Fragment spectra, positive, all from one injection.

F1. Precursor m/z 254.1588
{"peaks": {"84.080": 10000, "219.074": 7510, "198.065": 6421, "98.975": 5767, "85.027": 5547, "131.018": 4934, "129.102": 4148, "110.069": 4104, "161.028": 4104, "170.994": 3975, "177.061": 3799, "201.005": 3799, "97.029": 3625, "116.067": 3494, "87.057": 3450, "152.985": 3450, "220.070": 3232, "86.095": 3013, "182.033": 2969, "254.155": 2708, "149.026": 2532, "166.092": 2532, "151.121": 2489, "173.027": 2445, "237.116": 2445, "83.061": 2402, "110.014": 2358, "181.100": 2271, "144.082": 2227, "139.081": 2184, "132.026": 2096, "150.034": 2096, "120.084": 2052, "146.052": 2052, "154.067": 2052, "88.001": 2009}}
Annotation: Small ions: 83.061 C4H7N2+. Observed at 2.0 min.

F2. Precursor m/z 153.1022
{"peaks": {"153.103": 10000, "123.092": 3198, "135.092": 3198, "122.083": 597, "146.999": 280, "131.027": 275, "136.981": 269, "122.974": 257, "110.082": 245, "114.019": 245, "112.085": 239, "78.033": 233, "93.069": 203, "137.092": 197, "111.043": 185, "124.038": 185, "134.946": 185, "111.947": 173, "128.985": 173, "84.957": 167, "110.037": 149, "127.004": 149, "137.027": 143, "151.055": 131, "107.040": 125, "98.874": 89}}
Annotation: Ion C8H13N2O+, likely [M+H]+ of C8H12N2O; structure open. This scan alone may not settle the call. Observed at 2.0 min.
Assigned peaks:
78.033 C5H4N+ loss of C3H9NO
93.069 C7H9+ loss of CH4N2O
122.083 C7H10N2+•
123.092 C7H11N2+ loss of CH2O
135.092 C8H11N2+ loss of H2O
153.103 C8H13N2O+ (precursor)
Structure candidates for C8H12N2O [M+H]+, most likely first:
2-(3,6-dimethylpyrazin-2-yl)ethanol, Cc1cnc(C)c(CCO)n1 (0.18)
Cc1cnc(CCO)c(C)n1 (in silico) (0.05)
2-(5,6-dimethylpyrazin-2-yl)ethanol, Cc1ncc(CCO)nc1C (0.03)
other (0.74)

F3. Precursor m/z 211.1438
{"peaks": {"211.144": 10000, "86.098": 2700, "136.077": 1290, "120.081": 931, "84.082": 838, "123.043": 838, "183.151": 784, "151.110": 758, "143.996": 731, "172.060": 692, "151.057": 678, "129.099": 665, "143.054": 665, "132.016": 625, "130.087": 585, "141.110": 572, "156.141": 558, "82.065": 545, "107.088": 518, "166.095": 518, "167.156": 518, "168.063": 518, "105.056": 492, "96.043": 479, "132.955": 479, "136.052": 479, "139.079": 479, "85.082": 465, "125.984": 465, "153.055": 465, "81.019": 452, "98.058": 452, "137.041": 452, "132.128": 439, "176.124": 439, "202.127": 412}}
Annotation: The ion is C11H19N2O2+. This scan alone may not settle the call. Observed at 2.1 min.

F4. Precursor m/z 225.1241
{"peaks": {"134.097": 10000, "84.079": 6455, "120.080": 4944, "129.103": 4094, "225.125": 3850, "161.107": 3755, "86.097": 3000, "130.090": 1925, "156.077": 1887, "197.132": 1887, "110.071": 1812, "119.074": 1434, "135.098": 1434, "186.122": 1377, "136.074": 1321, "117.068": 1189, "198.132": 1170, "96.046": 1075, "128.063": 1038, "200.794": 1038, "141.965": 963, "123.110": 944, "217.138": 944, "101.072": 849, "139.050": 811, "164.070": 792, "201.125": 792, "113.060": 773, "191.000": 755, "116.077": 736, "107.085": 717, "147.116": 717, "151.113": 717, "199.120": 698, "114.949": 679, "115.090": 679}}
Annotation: Ion C11H17N2O3+, likely [M+H]+ of C11H16N2O3; structure open. This scan alone may not settle the call. Observed at 2.1 min.
Assigned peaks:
86.097 C5H12N+
113.060 C6H9O2+
119.074 C8H9N+•
120.080 C8H10N+
128.063 C10H8+•
129.103 C6H13N2O+ loss of C5H4O2
134.097 C9H12N+ loss of C2H5NO3
139.050 C6H7N2O2+ loss of C5H10O
151.113 C10H15O+ loss of CH2N2O2
161.107 C10H13N2+ loss of CH2O2 + H2O
164.070 C9H10NO2+ loss of C2H7NO
225.125 C11H17N2O3+ (precursor)

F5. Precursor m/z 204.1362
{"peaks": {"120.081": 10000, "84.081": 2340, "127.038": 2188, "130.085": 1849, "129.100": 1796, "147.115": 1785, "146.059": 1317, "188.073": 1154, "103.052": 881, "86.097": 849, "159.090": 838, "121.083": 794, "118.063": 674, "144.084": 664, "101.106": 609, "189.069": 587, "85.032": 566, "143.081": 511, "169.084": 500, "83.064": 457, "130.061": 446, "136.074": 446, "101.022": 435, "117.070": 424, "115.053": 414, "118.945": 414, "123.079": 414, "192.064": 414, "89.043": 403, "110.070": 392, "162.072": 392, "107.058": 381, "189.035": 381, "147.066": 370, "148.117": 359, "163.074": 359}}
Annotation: Ion formula probably C8H18N3O3+. May be an in-source fragment. Observed at 2.1 min.

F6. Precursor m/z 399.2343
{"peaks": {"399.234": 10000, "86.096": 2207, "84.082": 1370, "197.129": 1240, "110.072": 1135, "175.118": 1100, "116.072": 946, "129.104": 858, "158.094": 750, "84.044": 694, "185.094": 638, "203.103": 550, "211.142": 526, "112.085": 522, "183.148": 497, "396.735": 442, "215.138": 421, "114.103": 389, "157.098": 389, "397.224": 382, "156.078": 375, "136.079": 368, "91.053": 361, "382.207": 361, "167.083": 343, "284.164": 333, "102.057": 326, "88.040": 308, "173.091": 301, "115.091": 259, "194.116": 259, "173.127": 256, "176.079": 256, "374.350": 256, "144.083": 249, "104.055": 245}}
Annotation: Ion C17H31N6O5+, likely [M+H]+ of C17H30N6O5; structure open. This scan alone may not settle the call. Observed at 2.1 min.
Assigned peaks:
84.044 C4H6NO+
86.096 C5H12N+
88.040 C3H6NO2+
110.072 C5H8N3+
114.103 C5H12N3+
157.098 C7H13N2O2+
167.083 C8H11N2O2+
185.094 C11H11N3+•
197.129 C10H17N2O2+
203.103 C8H15N2O4+
211.142 C6H19N4O4+
284.164 C16H20N4O+•
399.234 C17H31N6O5+ (precursor)
Structure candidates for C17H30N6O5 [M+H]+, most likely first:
CC(C)CC(NC(=O)C1CCC(=O)N1)C(=O)NC(CCCN=C(N)N)C(=O)O (0.12)
Pyroglutamylisoleucylarginine, CCC(C)C(NC(=O)C1CCC(=O)N1)C(=O)NC(CCCN=C(N)N)C(=O)O (0.04)
other (0.84)

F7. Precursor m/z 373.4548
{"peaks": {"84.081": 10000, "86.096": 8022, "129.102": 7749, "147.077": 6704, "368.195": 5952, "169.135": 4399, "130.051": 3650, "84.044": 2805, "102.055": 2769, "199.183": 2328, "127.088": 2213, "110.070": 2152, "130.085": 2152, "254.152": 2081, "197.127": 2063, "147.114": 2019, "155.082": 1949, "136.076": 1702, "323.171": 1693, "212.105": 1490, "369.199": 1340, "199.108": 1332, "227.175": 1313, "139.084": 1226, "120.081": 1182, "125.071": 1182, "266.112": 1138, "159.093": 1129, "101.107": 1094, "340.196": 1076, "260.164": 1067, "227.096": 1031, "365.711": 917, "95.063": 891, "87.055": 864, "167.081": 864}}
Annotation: Small ions: 169.135 C9H17N2O+, 136.076 C8H10NO+, 130.051 C5H8NO3+, 127.088 C6H11N2O+, 120.081 C8H10N+, 102.055 C4H8NO2+, 101.107 C5H13N2+, 87.055 C3H7N2O+, 86.096 C5H12N+, 84.081 C5H10N+, 84.044 C4H6NO+. Observed at 2.1 min.

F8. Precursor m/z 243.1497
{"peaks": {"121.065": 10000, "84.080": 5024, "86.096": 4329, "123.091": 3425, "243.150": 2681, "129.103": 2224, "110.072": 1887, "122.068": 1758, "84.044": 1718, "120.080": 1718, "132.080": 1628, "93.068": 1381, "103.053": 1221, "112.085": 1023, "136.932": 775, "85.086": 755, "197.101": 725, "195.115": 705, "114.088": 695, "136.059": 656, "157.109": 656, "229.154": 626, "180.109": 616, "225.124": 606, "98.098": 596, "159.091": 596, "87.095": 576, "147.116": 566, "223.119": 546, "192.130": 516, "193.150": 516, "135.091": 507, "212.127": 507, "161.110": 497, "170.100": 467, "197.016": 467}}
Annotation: Ion formula probably C15H19N2O+. This scan alone may not settle the call. Observed at 2.1 min.
Assigned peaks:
84.044 C4H6NO+
84.080 C5H10N+
86.096 C5H12N+
103.053 C8H7+
121.065 C8H9O+
123.091 C7H11N2+
129.103 C6H13N2O+
132.080 C9H10N+
147.116 C11H15+ loss of C4H4N2O
159.091 C10H11N2+ loss of C5H8O
243.150 C15H19N2O+ (precursor)

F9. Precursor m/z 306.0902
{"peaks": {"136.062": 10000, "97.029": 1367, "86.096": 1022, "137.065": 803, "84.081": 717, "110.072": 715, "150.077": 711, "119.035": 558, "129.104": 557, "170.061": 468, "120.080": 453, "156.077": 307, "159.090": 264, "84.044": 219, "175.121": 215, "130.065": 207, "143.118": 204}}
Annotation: Small ions: 86.096 C5H12N+, 84.081 C5H10N+. Observed at 2.2 min.

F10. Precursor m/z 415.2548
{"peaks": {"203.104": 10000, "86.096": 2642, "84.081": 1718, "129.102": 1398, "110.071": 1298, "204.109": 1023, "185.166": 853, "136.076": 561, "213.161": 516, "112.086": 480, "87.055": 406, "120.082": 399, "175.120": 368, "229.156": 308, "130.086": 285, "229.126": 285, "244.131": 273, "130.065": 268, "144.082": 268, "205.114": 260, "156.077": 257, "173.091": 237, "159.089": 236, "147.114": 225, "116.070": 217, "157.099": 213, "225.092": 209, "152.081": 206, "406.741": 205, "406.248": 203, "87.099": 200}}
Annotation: Ion formula probably C19H35N4O6+. This scan alone may not settle the call. Observed at 2.2 min.
Assigned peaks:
84.081 C5H10N+
86.096 C5H12N+
87.055 C3H7N2O+
110.071 C5H8N3+
129.102 C6H13N2O+
136.076 C8H10NO+
185.166 C10H21N2O+
203.104 C8H15N2O4+
213.161 C11H21N2O2+

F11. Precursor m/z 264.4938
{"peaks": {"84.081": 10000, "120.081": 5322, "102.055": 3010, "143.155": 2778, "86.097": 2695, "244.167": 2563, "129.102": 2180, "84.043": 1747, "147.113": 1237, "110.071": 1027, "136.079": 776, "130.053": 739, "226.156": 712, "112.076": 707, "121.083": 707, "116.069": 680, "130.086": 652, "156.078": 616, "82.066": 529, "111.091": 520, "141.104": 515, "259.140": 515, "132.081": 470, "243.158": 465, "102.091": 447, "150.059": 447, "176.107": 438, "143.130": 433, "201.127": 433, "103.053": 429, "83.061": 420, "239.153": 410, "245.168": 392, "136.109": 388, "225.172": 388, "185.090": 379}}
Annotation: Not annotated. Observed at 2.2 min.

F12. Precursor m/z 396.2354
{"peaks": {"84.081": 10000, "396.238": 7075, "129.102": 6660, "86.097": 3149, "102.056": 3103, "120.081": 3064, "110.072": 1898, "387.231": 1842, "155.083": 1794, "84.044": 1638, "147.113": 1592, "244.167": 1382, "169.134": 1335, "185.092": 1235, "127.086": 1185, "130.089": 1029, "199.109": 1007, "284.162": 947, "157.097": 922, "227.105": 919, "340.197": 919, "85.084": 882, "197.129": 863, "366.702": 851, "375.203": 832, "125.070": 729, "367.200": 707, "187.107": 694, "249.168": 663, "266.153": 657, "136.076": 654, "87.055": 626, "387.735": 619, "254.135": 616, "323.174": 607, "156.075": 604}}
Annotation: Small ions: 147.113 C6H15N2O2+, 120.081 C8H10N+, 102.056 C4H8NO2+, 87.055 C3H7N2O+, 86.097 C5H12N+, 84.081 C5H10N+, 84.044 C4H6NO+. Observed at 2.2 min.

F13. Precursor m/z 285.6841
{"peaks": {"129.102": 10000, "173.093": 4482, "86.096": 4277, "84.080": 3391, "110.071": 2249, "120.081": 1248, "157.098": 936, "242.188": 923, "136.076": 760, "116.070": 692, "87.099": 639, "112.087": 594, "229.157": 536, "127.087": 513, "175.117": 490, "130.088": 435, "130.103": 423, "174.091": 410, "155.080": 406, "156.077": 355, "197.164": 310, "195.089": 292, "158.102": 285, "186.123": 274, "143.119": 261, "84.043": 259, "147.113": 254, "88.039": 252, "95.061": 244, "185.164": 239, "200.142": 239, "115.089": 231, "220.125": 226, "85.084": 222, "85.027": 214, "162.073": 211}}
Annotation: Small ions: 84.080 C5H10N+. Observed at 2.2 min.

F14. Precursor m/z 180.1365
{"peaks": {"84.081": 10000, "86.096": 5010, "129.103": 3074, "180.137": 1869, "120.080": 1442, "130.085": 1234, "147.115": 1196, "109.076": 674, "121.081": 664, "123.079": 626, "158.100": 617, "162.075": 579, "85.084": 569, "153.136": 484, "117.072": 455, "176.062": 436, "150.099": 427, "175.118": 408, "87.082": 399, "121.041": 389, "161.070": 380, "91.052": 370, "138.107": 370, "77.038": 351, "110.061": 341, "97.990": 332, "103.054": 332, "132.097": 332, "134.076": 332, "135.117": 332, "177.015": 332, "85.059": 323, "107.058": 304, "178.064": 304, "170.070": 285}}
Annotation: Small ions: 120.080 C8H10N+, 109.076 C6H9N2+, 86.096 C5H12N+, 84.081 C5H10N+. Observed at 2.2 min.

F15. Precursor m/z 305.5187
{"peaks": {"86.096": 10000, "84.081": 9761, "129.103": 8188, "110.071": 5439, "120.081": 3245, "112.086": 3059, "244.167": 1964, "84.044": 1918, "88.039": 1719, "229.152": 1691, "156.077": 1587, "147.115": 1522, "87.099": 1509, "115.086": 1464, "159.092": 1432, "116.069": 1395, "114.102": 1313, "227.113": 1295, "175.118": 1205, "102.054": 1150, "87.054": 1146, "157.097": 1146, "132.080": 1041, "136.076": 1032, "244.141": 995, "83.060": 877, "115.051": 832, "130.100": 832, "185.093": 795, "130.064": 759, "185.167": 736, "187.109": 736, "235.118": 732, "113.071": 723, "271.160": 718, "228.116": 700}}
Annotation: Small ions: 88.039 C3H6NO2+, 86.096 C5H12N+, 84.081 C5H10N+, 84.044 C4H6NO+, 83.060 C4H7N2+. Observed at 2.2 min.

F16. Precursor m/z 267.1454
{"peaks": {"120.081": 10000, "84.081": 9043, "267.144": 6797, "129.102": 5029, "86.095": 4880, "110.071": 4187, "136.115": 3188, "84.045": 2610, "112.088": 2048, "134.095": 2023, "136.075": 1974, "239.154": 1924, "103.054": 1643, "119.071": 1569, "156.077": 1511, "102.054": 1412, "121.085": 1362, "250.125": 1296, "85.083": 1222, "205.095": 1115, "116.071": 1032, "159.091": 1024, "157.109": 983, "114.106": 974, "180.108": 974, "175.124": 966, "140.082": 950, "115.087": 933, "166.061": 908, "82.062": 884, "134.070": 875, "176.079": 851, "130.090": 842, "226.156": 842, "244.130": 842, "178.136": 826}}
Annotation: Ion formula probably C12H19N4O3+. This scan alone may not settle the call. Observed at 2.2 min.
Assigned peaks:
84.045 C4H6NO+
84.081 C5H10N+
102.054 C4H8NO2+
103.054 C8H7+
110.071 C5H8N3+
112.088 C5H10N3+
115.087 C5H11N2O+
116.071 C5H10NO2+
119.071 C5H11O3+
120.081 C8H10N+
129.102 C6H13N2O+
136.075 C6H8N4+•
140.082 C6H10N3O+
156.077 C6H10N3O2+
157.109 C6H13N4O+
166.061 C7H8N3O2+
175.124 C11H15N2+ loss of CH4N2O3
267.144 C12H19N4O3+ (precursor)

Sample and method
Source: Eggerthella lenta
Mass spectrometer: maXis
Preparation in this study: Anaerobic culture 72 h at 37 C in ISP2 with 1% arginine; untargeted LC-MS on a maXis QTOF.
Setting: anaerobic, 37 C
Strain: DSM11863
Medium: ISP2 with 1% arginine
Time: 72 h
Method: maXis
Study: UCSF E lenta cultures of 30 isolates
Repository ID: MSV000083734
